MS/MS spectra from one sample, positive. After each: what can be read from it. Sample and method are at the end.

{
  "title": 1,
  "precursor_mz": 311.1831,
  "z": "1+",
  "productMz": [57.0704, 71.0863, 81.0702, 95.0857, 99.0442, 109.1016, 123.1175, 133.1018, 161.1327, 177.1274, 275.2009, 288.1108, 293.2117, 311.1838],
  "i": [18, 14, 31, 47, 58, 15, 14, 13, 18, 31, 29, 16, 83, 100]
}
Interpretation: Composition C15H28NaO5+; not identified further. This ion alone may not settle the call. Estimated probability 0.96. Eluted at 650 s.
Annotated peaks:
  57.0704 = C4H9+
  71.0863 = C5H11+
  81.0702 = C6H9+
  95.0857 = C7H11+
  99.0442 = C5H7O2+
  109.1016 = C8H13+
  123.1175 = C9H15+
  133.1018 = C10H13+
  161.1327 = C12H17+
  177.1274 = C12H17O+
  311.1838 = precursor

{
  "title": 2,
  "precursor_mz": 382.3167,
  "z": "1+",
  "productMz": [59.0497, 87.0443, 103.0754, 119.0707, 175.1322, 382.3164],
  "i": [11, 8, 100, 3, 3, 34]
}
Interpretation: Ion formula probably C19H44NO6+. Estimated probability 0.59. Eluted at 621 s.
Annotated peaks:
  59.0497 = C3H7O+
  87.0443 = C4H7O2+
  103.0754 = C5H11O2+
  382.3164 = precursor
Ranked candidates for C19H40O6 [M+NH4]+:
  40% CCCCCCCCOCCOCCOCCOCCOCCOC
  60% none of these

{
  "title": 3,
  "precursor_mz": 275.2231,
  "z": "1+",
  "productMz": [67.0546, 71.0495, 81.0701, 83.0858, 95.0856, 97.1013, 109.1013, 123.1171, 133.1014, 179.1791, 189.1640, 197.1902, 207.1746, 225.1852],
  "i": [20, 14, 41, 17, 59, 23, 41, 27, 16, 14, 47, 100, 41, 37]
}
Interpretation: Ion formula probably C15H31O4+. Estimated probability 0.78. Eluted at 624 s.
Annotated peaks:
  67.0546 = C5H7+
  71.0495 = C4H7O+
  81.0701 = C6H9+
  83.0858 = C6H11+
  95.0856 = C7H11+
  97.1013 = C7H13+
  109.1013 = C8H13+
  123.1171 = C9H15+
  133.1014 = C10H13+
  179.1791 = C13H23+
  189.1640 = C14H21+
  197.1902 = C13H25O+
  207.1746 = C14H23O+
  225.1852 = C14H25O2+

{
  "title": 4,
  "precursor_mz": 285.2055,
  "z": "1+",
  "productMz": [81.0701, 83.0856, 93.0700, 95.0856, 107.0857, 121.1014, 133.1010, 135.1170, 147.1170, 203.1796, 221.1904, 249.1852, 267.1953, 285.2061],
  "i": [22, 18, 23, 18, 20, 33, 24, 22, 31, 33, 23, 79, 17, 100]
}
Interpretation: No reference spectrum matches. No confident formula. Precursor loses H2O to 267.1953, 2 H2O to 249.1852, CH2O2 + H2O to 221.1904. Low-mass fragments fit 135.1170 C10H15+, 121.1014 C9H13+, 107.0857 C8H11+, 95.0856 C7H11+, 93.0700 C7H9+, 83.0856 C6H11+, 81.0701 C6H9+. Eluted at 629 s.

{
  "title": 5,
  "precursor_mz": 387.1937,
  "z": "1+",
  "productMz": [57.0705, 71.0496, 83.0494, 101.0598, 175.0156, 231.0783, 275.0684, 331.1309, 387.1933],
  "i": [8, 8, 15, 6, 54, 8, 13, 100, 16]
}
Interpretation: Ion formula probably C21H27N2O5+. Eluted at 612 s.

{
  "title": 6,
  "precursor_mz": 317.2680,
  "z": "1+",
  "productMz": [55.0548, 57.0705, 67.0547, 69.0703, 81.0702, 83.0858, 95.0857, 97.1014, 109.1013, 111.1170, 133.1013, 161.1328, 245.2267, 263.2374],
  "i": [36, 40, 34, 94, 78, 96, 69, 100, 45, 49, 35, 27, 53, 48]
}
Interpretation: Likely 9,10-Dihydroxystearic acid, CCCCCCCCC(O)C(O)CCCCCCCC(=O)O or a close isomer (C18H36O4, [M+H]+). Class: Fatty Acyls. Estimated probability 0.84. Eluted at 641 s.
Annotated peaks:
  55.0548 = C4H7+
  57.0705 = C4H9+
  67.0547 = C5H7+
  69.0703 = C5H9+
  81.0702 = C6H9+
  83.0858 = C6H11+
  95.0857 = C7H11+
  97.1014 = C7H13+
  109.1013 = C8H13+
  111.1170 = C8H15+
  133.1013 = C10H13+
  161.1328 = C12H17+
  245.2267 = C18H29+
  263.2374 = C18H31O+

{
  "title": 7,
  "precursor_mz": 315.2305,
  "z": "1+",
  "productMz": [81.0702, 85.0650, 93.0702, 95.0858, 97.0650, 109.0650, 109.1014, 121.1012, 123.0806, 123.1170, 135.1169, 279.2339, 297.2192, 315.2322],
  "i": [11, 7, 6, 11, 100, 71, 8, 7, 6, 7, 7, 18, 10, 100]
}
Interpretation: [M+H]+ of C21H30O2; best candidate, uncertain: progesterone, CC(=O)C1CCC2C3CCC4=CC(=O)CCC4(C)C3CCC12C. Estimated probability 0.53. Eluted at 649 s.
Annotated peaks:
  81.0702 = C6H9+
  85.0650 = C5H9O+
  93.0702 = C7H9+
  95.0858 = C7H11+
  97.0650 = C6H9O+
  109.0650 = C7H9O+
  109.1014 = C8H13+
  121.1012 = C9H13+
  123.0806 = C8H11O+
  123.1170 = C9H15+
  135.1169 = C10H15+
  315.2322 = precursor
Ranked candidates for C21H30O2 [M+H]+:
  53% progesterone, CC(=O)C1CCC2C3CCC4=CC(=O)CCC4(C)C3CCC12C
  16% CC(=O)C1CCC2C1CCC1(C)C2CCC2=CC(=O)CCC21C
  6% CC(=O)C1CCC2C3CCC4=CC(=O)CCC4C3(C)CCC12C
  4% CC(=O)C1CCC2C3CCC4=CCC(=O)CC4(C)C3CCC12C
  21% none of these

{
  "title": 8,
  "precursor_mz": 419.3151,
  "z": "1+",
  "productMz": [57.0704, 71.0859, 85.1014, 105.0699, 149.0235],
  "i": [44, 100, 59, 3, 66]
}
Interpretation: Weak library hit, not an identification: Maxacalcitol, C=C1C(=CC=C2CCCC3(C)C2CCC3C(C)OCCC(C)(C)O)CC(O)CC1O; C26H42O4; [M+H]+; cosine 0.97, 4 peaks. Tentative formulas, best first: C26H43O4+ 0.75. If C26H43O4+: peaks explained: 149.0235 C8H5O3+, 85.1014 C6H13+, 71.0859 C5H11+, 57.0704 C4H9+. Eluted at 622 s.

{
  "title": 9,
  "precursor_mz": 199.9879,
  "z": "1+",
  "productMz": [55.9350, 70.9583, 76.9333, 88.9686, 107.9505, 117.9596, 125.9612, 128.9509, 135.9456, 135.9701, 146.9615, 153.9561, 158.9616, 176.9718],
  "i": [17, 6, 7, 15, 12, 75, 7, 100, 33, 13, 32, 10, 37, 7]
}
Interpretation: Likely inorganic or metal-containing ion. Estimated probability 0.80. Eluted at 618 s.

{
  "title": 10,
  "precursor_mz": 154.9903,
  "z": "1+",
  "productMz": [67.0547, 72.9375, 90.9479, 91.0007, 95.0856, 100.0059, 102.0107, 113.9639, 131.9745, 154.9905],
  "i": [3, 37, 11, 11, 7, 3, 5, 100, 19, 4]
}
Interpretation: Probably not a sample metabolite as such: iron adduct ion, FeC4H7N2O+. Estimated probability 0.86. Eluted at 611 s.

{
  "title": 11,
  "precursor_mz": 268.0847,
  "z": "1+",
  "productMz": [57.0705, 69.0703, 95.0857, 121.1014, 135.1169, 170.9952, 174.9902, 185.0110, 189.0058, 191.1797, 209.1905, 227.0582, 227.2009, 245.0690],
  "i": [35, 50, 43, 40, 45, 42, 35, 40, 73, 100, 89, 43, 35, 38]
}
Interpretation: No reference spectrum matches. No confident formula. Low-mass fragments fit 135.1169 C10H15+, 121.1014 C9H13+, 95.0857 C7H11+, 69.0703 C5H9+, 57.0705 C4H9+. Eluted at 605 s.

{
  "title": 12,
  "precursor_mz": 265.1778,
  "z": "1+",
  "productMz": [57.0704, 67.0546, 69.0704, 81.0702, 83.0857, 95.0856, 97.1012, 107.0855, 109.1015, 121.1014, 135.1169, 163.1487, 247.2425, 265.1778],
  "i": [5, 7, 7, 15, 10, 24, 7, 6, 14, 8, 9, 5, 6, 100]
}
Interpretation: Ion formula probably C14H26NaO3+. Estimated probability 0.59. Eluted at 624 s.
Annotated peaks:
  57.0704 = C4H9+
  67.0546 = C5H7+
  69.0704 = C5H9+
  81.0702 = C6H9+
  83.0857 = C6H11+
  95.0856 = C7H11+
  97.1012 = C7H13+
  107.0855 = C8H11+
  109.1015 = C8H13+
  121.1014 = C9H13+
  135.1169 = C10H15+
  163.1487 = C12H19+
  265.1778 = precursor

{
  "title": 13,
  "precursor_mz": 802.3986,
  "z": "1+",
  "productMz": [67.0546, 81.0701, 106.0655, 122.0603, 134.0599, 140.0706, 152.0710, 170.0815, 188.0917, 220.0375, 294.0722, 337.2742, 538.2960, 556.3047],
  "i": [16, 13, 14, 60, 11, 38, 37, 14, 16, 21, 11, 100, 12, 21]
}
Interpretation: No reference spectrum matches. No confident formula. Low-mass fragments fit 170.0815 C8H12NO3+, 152.0710 C8H10NO2+, 140.0706 C7H10NO2+, 122.0603 C7H8NO+, 106.0655 C7H8N+, 81.0701 C6H9+, 67.0546 C5H7+. Eluted at 625 s.

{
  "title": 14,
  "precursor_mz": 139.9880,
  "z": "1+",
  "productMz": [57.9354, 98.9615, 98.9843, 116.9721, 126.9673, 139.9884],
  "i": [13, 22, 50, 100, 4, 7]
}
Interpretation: Likely inorganic or metal-containing ion. Estimated probability 0.80. Eluted at 618 s.

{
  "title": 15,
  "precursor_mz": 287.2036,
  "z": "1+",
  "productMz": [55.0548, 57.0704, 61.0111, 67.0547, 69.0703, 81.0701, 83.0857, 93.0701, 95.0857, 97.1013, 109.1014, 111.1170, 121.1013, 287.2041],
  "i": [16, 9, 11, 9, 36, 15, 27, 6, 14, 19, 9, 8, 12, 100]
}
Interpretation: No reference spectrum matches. Tentative formulas, best first: C16H31O2S+ 0.87. If C16H31O2S+: fragments: 121.1013 C9H13+, 111.1170 C8H15+, 109.1014 C8H13+, 97.1013 C7H13+, 95.0857 C7H11+, 93.0701 C7H9+, 83.0857 C6H11+, 81.0701 C6H9+, 69.0703 C5H9+, 67.0547 C5H7+, 61.0111 C2H5S+, 57.0704 C4H9+, 55.0548 C4H7+. Eluted at 609 s.

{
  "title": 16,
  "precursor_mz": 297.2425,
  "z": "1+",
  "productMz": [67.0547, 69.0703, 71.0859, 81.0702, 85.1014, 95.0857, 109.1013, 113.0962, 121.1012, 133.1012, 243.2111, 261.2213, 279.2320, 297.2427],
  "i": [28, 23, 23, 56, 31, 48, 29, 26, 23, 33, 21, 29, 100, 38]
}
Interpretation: Tentatively the lipid FA 18:2;O (C18H32O3, [M+H]+). Estimated probability 0.54. Eluted at 632 s.
Annotated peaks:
  67.0547 = C5H7+
  69.0703 = C5H9+
  71.0859 = C5H11+
  81.0702 = C6H9+
  85.1014 = C6H13+
  95.0857 = C7H11+
  109.1013 = C8H13+
  113.0962 = C7H13O+
  121.1012 = C9H13+
  133.1012 = C10H13+
  243.2111 = C18H27+
  261.2213 = C18H29O+
  279.2320 = C18H31O2+
  297.2427 = precursor

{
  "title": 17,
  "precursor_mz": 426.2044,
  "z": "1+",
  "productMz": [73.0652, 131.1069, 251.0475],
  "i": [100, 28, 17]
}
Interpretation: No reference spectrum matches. No confident formula. Low-mass fragments fit 131.1069 C7H15O2+, 73.0652 C4H9O+. Eluted at 635 s.

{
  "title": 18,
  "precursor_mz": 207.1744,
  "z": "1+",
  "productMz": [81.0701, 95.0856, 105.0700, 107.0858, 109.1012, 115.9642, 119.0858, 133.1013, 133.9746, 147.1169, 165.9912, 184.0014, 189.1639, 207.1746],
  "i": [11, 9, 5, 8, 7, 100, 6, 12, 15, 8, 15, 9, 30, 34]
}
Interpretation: Likely formula C14H22O ([M+H]+, ion C14H23O+). Some main peaks are unassigned, so the spectrum may be mixed. Eluted at 624 s.

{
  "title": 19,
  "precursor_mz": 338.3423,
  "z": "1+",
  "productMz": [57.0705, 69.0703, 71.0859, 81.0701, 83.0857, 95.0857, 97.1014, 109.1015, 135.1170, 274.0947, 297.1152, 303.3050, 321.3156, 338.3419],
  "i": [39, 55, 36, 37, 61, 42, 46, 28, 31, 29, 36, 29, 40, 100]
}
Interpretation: Likely formula C22H43NO ([M+H]+, ion C22H44NO+). Class: Fatty Acyls. Estimated probability 0.93. Eluted at 602 s.
Annotated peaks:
  57.0705 = C4H9+
  69.0703 = C5H9+
  71.0859 = C5H11+
  81.0701 = C6H9+
  83.0857 = C6H11+
  95.0857 = C7H11+
  97.1014 = C7H13+
  109.1015 = C8H13+
  135.1170 = C10H15+
  303.3050 = C22H39+
  321.3156 = C22H41O+
  338.3419 = precursor

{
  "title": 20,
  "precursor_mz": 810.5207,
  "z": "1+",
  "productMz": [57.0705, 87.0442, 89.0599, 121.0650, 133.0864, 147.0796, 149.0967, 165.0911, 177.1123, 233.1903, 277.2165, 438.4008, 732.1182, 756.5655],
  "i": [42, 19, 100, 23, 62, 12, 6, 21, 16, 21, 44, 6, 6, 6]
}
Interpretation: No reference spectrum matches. No confident formula. Low-mass fragments fit 149.0967 C10H13O+, 133.0864 C6H13O3+, 121.0650 C8H9O+, 89.0599 C4H9O2+, 87.0442 C4H7O2+, 57.0705 C4H9+. Eluted at 631 s.

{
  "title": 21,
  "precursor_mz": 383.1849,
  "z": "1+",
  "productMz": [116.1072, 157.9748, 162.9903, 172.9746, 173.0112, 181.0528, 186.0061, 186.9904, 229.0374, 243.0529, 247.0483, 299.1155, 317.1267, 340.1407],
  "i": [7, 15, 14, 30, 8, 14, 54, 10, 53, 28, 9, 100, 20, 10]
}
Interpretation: Likely metal adduct ion. Estimated probability 0.50. Eluted at 641 s.

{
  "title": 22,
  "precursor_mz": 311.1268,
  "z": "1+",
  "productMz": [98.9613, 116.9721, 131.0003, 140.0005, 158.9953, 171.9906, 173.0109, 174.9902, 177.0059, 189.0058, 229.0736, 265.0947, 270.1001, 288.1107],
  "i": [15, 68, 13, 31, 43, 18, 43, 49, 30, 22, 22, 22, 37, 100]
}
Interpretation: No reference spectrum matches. No confident formula. Eluted at 642 s.

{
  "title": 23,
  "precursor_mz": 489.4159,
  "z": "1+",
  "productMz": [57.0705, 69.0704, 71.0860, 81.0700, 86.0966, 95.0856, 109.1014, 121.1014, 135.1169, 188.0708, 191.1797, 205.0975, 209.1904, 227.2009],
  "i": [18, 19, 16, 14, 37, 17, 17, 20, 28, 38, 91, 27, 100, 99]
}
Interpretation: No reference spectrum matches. Tentative formulas, best first: C29H53N4O2+ 0.09. Low-mass fragments fit 135.1169 C10H15+, 121.1014 C9H13+, 109.1014 C8H13+, 95.0856 C7H11+, 86.0966 C5H12N+, 81.0700 C6H9+, 71.0860 C5H11+, 69.0704 C5H9+, 57.0705 C4H9+. Eluted at 641 s.

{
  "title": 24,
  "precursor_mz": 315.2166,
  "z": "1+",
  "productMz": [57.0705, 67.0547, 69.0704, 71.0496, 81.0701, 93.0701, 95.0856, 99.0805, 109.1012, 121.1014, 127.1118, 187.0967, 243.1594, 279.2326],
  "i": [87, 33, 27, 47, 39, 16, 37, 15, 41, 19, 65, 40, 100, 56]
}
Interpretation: Ion formula probably C17H31O5+. Estimated probability 0.75. Eluted at 630 s.
Annotated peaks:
  57.0705 = C4H9+
  67.0547 = C5H7+
  69.0704 = C5H9+
  71.0496 = C4H7O+
  81.0701 = C6H9+
  93.0701 = C7H9+
  95.0856 = C7H11+
  99.0805 = C6H11O+
  109.1012 = C8H13+
  121.1014 = C9H13+
  127.1118 = C8H15O+
  187.0967 = C9H15O4+
  243.1594 = C13H23O4+

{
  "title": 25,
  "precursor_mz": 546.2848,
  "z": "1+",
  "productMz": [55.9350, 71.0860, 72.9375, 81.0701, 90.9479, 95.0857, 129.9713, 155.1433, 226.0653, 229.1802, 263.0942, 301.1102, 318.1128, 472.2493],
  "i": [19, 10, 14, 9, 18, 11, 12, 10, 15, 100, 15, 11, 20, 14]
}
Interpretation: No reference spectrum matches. Tentative formulas, best first: C25H44N3O8S+ 0.19. Low-mass fragments fit 155.1433 C10H19O+, 95.0857 C7H11+, 81.0701 C6H9+, 71.0860 C5H11+. Eluted at 599 s.

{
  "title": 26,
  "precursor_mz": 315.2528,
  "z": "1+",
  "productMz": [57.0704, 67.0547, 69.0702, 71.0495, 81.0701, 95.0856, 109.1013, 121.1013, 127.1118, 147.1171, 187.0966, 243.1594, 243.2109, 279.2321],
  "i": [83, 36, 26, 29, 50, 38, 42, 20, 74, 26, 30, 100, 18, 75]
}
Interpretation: Tentatively the lipid FA 18:1;O2 (C18H34O4, [M+H]+). Estimated probability 0.56. Eluted at 628 s.
Annotated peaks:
  57.0704 = C4H9+
  67.0547 = C5H7+
  69.0702 = C5H9+
  71.0495 = C4H7O+
  81.0701 = C6H9+
  95.0856 = C7H11+
  109.1013 = C8H13+
  121.1013 = C9H13+
  127.1118 = C8H15O+
  147.1171 = C11H15+
  187.0966 = C9H15O4+
  243.1594 = C13H23O4+
  243.2109 = C18H27+
  279.2321 = C18H31O2+

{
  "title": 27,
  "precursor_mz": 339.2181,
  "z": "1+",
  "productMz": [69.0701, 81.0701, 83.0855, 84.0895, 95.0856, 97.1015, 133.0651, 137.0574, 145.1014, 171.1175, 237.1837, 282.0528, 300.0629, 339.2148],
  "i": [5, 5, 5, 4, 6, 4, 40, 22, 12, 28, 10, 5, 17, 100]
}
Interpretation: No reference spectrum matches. No confident formula. Low-mass fragments fit 145.1014 C11H13+, 97.1015 C7H13+, 95.0856 C7H11+, 83.0855 C6H11+, 81.0701 C6H9+, 69.0701 C5H9+. Eluted at 635 s.

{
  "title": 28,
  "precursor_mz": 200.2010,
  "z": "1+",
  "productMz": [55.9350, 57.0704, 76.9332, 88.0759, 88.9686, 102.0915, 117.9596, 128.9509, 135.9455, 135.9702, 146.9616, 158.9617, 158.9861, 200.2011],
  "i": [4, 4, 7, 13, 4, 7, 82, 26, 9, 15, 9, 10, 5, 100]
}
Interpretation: Ion formula probably C12H26NO+. Some main peaks are unassigned, so the spectrum may be mixed. Eluted at 648 s.

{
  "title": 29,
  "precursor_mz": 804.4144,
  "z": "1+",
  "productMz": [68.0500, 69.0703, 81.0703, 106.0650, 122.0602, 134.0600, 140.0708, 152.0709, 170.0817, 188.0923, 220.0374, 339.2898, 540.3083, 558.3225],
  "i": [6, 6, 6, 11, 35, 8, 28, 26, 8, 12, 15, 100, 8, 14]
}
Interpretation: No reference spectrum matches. No confident formula. Low-mass fragments fit 170.0817 C8H12NO3+, 152.0709 C8H10NO2+, 140.0708 C7H10NO2+, 122.0602 C7H8NO+, 106.0650 C7H8N+, 81.0703 C6H9+, 69.0703 C5H9+, 68.0500 C4H6N+. Eluted at 643 s.

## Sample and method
MS platform: Q Exactive
Sample: extract: methanol-water 1:1; method: reverse phase C18, positive ESI, Q Exactive; material: Cheese
Data set: Burger ingredients common human diet
Keywords: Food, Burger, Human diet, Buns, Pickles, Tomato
